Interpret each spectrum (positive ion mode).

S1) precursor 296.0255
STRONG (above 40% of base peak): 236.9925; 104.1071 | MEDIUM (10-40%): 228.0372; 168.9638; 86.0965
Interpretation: By mass alone: 86.0965 C5H12N+.

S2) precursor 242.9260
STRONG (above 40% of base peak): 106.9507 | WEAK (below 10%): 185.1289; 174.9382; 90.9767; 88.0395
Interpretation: Reads as inorganic or metal-containing ion. (p = 0.80).

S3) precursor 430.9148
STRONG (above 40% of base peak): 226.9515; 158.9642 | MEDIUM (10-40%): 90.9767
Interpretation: Reads as inorganic or metal-containing ion. (p = 0.80).

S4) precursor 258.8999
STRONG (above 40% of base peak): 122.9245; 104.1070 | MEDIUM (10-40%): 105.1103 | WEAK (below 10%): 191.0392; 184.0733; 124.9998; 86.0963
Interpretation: Likely salt cluster ion: C3H3O6Na2K2+. (p = 0.97).

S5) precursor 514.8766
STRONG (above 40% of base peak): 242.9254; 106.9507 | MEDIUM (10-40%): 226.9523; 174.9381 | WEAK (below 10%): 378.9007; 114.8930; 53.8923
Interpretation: Reads as inorganic or metal-containing ion. (p = 0.80).

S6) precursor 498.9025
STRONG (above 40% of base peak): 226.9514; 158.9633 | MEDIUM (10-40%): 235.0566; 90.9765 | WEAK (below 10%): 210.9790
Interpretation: Reads as inorganic or metal-containing ion. (p = 0.80).

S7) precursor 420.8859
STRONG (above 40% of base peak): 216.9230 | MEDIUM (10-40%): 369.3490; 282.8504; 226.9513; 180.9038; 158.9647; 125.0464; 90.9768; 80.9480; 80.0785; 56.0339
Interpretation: Reads as inorganic or metal-containing ion. (p = 0.80).

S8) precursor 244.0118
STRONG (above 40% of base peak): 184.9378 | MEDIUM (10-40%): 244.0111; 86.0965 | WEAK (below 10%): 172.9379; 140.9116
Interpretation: Reads as inorganic or metal-containing ion. (p = 0.80).

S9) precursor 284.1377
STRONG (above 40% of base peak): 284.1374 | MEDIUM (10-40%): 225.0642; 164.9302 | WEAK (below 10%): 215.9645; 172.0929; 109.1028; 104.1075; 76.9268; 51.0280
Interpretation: Composition C11H23KN3O3+; not identified further. Another ion of the same compound would help confirm this.

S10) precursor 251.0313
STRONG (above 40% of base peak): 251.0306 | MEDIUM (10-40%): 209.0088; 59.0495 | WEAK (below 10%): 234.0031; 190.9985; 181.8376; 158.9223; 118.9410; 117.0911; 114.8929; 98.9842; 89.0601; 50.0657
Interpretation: By mass alone: 89.0601 C4H9O2+, 59.0495 C3H7O+.

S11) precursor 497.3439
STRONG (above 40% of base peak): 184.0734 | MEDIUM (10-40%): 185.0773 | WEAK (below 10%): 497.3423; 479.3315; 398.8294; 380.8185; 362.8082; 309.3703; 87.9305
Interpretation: Composition C24H51NO7P+; not identified further. Class: Glycerophospholipids. The selected precursor is its M+1 isotope peak. (p = 0.97).

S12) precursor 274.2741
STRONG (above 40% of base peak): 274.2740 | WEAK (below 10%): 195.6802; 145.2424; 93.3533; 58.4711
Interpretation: Ion formula probably C16H36NO2+. This scan alone may not settle the call.

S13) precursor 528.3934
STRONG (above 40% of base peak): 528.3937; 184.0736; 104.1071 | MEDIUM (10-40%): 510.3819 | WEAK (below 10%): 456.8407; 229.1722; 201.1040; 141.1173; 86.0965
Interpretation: Neutral losses: H2O to 510.3819. By mass alone: 104.1071 C5H14NO+. Commonly read as 104.1071 (choline), though other structures fit. Candidate ion formulas, none certain: C29H55ClN3O3+, score 0.31.

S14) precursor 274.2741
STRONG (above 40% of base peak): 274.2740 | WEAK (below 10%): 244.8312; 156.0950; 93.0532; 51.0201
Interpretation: Ion formula probably C16H36NO2+.

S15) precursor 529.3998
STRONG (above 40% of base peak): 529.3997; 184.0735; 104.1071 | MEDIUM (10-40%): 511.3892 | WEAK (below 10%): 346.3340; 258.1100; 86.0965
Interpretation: Neutral losses: H2O to 511.3892. Candidate ion formulas, none certain: C32H53N2O4+, score 0.70. Under C32H53N2O4+: assigned ions: 511.3892 C32H51N2O3+, 104.1071 C5H14NO+, 86.0965 C5H12N+.

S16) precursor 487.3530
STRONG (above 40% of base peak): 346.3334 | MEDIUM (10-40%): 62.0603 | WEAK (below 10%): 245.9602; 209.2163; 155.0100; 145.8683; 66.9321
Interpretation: Neutral losses: C2H8NO4P to 346.3334. By mass alone: 62.0603 C2H8NO+. Candidate ion formulas, none certain: C29H47N2O4+, score 0.09.

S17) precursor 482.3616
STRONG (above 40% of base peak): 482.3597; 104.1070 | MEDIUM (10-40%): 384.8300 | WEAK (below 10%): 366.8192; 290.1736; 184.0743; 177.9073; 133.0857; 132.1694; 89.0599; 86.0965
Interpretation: C24H53NO6P+; most likely C24H52NO6P as [M+H]+. No structure assigned. (p = 0.92).
Fragment ions: 104.1070: C5H14NO+; 184.0743: C5H15NO4P+; 482.3597: C24H53NO6P+ (precursor)

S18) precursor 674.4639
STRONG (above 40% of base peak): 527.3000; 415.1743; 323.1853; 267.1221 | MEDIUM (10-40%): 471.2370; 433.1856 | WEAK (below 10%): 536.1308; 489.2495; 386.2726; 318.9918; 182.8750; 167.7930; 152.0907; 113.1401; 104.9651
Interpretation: Ion formula probably C39H64NO8+. (p = 0.67).
Fragment ions: 267.1221: C14H19O5+; 323.1853: C18H27O5+; 433.1856: C23H29O8+; 489.2495: C27H37O8+ (loss of C12H27N)
Candidates for C39H60O8 [M+NH4]+, with the chance of each: CC(C)(C)c1cc(CCC(=O)OCC(CO)(CO)COC(=O)CCc2cc(C(C)(C)C)c(O)c(C(C)(C)C)c2)cc(C(C)(C)C)c1O (47%); not listed (53%)

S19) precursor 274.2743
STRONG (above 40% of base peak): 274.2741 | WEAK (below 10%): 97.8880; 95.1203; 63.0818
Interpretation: Composition C16H36NO2+; not identified further.

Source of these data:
Sample origin: Homo sapiens
Mass spectrometer: Thermo Q Exactive Orbitrap
Study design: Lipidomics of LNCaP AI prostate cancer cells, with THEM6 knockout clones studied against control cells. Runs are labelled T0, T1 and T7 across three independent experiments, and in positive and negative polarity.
Extract: butanol-methanol (1:1)
Strain: LNCaP AI
Method: positive polarity, reversed-phase C18
Material: LNCaP AI cells
Sample: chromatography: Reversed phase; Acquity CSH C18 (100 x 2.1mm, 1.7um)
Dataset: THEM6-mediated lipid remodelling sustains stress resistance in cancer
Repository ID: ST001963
